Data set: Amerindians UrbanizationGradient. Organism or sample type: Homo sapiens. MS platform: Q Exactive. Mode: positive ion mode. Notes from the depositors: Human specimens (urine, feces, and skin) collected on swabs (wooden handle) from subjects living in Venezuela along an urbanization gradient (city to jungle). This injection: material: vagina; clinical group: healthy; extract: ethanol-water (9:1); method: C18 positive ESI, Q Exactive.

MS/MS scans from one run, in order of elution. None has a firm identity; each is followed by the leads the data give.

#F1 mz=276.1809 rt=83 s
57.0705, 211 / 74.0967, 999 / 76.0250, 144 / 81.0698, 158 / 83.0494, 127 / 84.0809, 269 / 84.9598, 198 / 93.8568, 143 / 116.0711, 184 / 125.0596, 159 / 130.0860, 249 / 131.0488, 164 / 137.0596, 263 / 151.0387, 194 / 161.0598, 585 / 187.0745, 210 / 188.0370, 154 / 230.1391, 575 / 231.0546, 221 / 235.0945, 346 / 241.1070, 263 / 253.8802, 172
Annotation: Likely formula C13H25NO5 ([M+H]+, ion C13H26NO5+). A better scan would help confirm this.
Fragment ions: 57.0705 C4H9+; 74.0967 C4H12N+; 81.0698 C6H9+; 83.0494 C5H7O+; 84.0809 C5H10N+; 116.0711 C5H10NO2+; 125.0596 C7H9O2+; 130.0860 C6H12NO2+; 131.0488 C9H7O+; 137.0596 C8H9O2+; 151.0387 C8H7O3+; 230.1391 C11H20NO4+ loss of C2H6O

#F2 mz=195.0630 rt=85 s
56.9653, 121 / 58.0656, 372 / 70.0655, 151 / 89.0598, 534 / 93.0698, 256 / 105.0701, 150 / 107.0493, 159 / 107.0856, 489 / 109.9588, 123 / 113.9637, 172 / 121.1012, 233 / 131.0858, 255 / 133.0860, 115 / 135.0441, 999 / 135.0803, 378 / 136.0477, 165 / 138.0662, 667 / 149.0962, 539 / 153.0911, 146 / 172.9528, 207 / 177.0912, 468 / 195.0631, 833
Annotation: Small ions: 93.0698 C7H9+, 89.0598 C4H9O2+, 58.0656 C3H8N+. Possible markers: 89.0598 (polyethylene glycol unit). No confident formula. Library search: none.

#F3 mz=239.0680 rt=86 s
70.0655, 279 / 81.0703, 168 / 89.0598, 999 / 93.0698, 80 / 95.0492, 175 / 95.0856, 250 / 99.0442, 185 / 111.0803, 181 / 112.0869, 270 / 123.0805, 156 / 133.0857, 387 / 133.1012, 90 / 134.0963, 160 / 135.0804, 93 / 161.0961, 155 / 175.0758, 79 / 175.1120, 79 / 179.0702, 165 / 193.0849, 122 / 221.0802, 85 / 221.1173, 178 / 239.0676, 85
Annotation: Small ions: 134.0963 C9H12N+, 95.0856 C7H11+, 93.0698 C7H9+, 89.0598 C4H9O2+, 81.0703 C6H9+, 70.0655 C4H8N+. Possible markers: 89.0598 (polyethylene glycol unit), 70.0655 (proline immonium). No confident formula. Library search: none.

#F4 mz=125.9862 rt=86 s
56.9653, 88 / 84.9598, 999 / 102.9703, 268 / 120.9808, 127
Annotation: Likely calcium adduct ion: CaC3H4NO2+.

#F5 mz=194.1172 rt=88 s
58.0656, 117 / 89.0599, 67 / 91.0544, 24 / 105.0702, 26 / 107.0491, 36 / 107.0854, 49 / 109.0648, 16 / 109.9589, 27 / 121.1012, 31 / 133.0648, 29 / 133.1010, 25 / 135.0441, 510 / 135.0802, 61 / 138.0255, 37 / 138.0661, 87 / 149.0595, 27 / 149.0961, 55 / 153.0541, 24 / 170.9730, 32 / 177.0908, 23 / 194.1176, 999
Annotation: Likely formula C11H15NO2 ([M+H]+, ion C11H16NO2+).
Fragment ions: 58.0656 C3H8N+; 91.0544 C7H7+; 105.0702 C8H9+ loss of C3H7NO2; 107.0491 C7H7O+ loss of C4H9NO; 107.0854 C8H11+ loss of C3H5NO2; 133.0648 C9H9O+ loss of C2H7NO; 135.0441 C8H7O2+ loss of C3H9N; 135.0802 C9H11O+ loss of C2H5NO; 149.0595 C9H9O2+ loss of C2H7N; 149.0961 C10H13O+ loss of CH3NO; 177.0908 C11H13O2+ loss of NH3; 194.1176 C11H16NO2+ (precursor)

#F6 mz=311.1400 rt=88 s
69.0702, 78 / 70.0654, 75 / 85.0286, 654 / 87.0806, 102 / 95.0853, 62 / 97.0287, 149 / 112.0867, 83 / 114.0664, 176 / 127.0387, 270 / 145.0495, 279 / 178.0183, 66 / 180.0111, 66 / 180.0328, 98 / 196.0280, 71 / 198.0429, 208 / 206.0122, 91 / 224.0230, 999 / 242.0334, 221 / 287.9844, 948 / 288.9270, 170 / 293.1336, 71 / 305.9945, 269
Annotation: Small ions: 112.0867 C5H10N3+, 95.0853 C7H11+, 85.0286 C4H5O2+, 70.0654 C4H8N+, 69.0702 C5H9+. No confident formula. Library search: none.

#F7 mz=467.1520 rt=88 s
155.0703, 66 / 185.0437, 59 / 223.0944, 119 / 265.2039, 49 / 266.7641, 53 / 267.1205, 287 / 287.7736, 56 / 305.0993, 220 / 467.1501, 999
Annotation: Likely formula C20H28O11 ([M+Na]+, ion C20H28NaO11+). This ion alone may not settle the call.
Fragment ions: 155.0703 C8H11O3+; 185.0437 C8H9O5+; 223.0944 C10H16NaO4+; 267.1205 C12H20NaO5+; 305.0993 C14H18NaO6+; 467.1501 C20H28NaO11+ (precursor)

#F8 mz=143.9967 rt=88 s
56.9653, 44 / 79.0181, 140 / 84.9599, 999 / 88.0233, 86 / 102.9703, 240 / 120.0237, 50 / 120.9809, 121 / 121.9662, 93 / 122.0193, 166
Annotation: Reads as inorganic or metal-containing ion. A better scan would help confirm this.

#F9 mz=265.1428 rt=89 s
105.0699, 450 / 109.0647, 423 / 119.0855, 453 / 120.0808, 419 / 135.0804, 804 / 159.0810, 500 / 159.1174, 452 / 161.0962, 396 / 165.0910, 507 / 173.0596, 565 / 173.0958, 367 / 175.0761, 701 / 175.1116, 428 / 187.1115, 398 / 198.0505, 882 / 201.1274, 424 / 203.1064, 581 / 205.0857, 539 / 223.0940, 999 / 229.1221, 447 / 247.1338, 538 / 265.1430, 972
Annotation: Losses from the precursor: H2O to 247.1338, 2 H2O to 229.1221, CH2O2 + H2O to 201.1274, C6H10O4 to 119.0855. Small ions: 159.1174 C12H15+, 120.0808 C8H10N+, 119.0855 C9H11+, 105.0699 C8H9+. Possible markers: 120.0808 (phenylalanine immonium). No confident formula. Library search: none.

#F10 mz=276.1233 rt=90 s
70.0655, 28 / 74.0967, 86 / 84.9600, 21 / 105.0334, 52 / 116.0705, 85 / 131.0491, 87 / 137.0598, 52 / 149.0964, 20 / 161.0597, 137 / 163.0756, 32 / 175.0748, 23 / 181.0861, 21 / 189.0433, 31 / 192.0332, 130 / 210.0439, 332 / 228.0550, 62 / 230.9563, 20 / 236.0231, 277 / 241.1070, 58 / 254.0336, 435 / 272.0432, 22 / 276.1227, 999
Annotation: Likely calcium adduct ion: CaC9H22N3O4+.

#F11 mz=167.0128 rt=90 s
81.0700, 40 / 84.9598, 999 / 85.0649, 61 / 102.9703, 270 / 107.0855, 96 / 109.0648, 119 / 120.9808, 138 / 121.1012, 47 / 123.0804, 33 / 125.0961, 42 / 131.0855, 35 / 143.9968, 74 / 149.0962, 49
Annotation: Reads as inorganic or metal-containing ion.

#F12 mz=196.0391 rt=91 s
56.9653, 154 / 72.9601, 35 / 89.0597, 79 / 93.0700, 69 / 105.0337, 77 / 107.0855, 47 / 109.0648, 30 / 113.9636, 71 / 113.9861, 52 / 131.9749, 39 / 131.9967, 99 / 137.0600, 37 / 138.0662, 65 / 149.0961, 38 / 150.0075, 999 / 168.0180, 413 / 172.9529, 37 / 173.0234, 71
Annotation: Small ions: 89.0597 C4H9O2+. No confident formula. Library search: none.

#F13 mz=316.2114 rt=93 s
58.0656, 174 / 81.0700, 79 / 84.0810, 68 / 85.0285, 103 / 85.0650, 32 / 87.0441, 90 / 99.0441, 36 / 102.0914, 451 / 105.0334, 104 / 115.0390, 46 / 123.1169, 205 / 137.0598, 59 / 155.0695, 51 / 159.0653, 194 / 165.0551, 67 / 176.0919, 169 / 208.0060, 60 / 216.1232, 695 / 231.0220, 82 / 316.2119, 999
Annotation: Tentatively COC(=O)CCC(=O)OCCN1C(C)(C)CC(O)CC1(C)C (C16H29NO5, [M+H]+).
Fragment ions: 58.0656 C3H8N+; 81.0700 C6H9+; 84.0810 C5H10N+; 85.0285 C4H5O2+; 85.0650 C5H9O+; 87.0441 C4H7O2+; 99.0441 C5H7O2+; 102.0914 C5H12NO+; 105.0334 C7H5O+; 115.0390 C5H7O3+; 123.1169 C9H15+; 137.0598 C8H9O2+; 155.0695 C8H11O3+; 159.0653 C7H11O4+; 165.0551 C9H9O3+; 176.0919 C7H14NO4+; 216.1232 C10H18NO4+; 316.2119 C16H30NO5+ (precursor)
Candidates for C16H29NO5 [M+H]+, with the chance of each: COC(=O)CCC(=O)OCCN1C(C)(C)CC(O)CC1(C)C 0.60; C=C(CC(=O)OC)OOCCN1C(C)(C)CC(O)CC1(C)C 0.06; COC(=O)CCC(=O)OCCN1C(C)(C)CCC(O)C1(C)C 0.03; other 0.31

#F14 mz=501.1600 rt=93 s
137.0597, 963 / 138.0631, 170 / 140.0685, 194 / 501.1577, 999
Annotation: Best ion formula, uncertain: C20H30NaO13+. A better scan would help confirm this.
Fragment ions: 137.0597 C8H9O2+; 501.1577 C20H30NaO13+ (precursor)

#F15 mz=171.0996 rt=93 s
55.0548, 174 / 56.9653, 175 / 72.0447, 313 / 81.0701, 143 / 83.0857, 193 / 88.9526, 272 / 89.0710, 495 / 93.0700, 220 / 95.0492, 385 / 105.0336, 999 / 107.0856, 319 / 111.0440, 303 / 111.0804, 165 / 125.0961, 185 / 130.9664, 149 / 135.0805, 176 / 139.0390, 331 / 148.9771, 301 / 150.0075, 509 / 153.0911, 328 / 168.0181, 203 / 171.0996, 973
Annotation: Best ion formula, uncertain: C7H16NaO3+. This ion alone may not settle the call. Some main peaks are unassigned, so the spectrum may be mixed.
